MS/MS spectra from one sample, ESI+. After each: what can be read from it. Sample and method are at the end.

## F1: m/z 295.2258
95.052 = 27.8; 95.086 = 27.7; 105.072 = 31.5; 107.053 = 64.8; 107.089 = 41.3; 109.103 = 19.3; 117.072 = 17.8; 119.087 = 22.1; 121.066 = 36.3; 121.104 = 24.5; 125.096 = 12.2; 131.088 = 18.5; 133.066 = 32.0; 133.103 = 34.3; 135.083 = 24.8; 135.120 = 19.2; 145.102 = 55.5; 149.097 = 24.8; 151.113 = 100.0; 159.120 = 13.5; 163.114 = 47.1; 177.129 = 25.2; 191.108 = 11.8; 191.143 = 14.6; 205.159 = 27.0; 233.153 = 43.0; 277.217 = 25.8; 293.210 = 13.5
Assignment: Ion formula C18H31O3+; adduct and structure open. A better scan would help confirm this. RT = 5.1 min

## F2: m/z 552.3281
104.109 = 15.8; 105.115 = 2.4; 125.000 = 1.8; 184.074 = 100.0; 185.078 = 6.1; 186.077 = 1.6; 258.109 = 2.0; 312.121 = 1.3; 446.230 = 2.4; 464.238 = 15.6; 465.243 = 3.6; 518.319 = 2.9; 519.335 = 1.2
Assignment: A weak lead: PC 18:1;O, C26H50NO9P, [M+H]+. A better scan would help confirm this. Confidence 0.54. RT = 5.0 min.
Annotated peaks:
- 184.074 = C5H15NO4P+

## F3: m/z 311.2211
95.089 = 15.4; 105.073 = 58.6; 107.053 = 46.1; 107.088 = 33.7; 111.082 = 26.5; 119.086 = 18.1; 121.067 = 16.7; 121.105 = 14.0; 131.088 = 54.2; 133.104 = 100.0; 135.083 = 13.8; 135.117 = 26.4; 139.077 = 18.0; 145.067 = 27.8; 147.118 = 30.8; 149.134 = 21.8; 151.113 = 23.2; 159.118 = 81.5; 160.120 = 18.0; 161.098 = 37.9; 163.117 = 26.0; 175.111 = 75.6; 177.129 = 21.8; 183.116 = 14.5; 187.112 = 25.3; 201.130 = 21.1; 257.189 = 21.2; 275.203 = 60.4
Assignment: Ion formula C18H31O4+; adduct and structure open. A better scan would help confirm this. Some main peaks are unassigned, so the spectrum may be mixed. RT = 5.1 min

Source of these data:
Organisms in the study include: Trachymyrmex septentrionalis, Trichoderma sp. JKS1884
MS platform: maXis
This injection: extract: dichloromethane:methanol 2:1; time: day 0; material: fungus garden; treatment: untreated (dry)
Project: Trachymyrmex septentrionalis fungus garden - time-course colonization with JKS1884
